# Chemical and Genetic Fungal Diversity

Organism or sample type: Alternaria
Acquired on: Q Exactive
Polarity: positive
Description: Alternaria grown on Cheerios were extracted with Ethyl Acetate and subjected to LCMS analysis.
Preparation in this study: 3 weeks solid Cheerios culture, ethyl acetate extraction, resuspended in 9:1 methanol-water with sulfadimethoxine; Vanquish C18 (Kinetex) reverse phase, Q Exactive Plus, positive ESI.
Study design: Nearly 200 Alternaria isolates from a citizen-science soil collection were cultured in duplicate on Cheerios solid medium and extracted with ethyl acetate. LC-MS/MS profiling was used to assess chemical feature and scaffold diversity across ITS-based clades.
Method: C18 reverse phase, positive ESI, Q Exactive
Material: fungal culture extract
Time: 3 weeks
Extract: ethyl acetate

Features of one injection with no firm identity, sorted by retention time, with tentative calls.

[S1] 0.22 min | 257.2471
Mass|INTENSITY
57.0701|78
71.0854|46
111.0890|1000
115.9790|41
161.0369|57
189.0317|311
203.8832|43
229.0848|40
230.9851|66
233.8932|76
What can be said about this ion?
Ion formula probably C16H33O2+. Much of the strong signal is not assigned to this ion.

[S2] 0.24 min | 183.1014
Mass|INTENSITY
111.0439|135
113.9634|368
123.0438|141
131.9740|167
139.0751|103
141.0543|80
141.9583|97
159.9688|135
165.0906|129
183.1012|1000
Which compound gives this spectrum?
Ion C10H15O3+, likely [M+H]+ of C10H14O3; structure open.
Annotated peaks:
183.1012 C10H15O3+ (precursor)
165.0906 C10H13O2+
141.0543 C7H9O3+
139.0751 C8H11O2+
123.0438 C7H7O2+
111.0439 C6H7O2+

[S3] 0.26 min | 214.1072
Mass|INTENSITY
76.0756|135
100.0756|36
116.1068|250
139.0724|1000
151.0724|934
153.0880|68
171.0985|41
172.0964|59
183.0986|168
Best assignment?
Ion formula C10H16NO4+; adduct and structure open. A better scan would help confirm this. Much of the strong signal is not assigned to this ion.
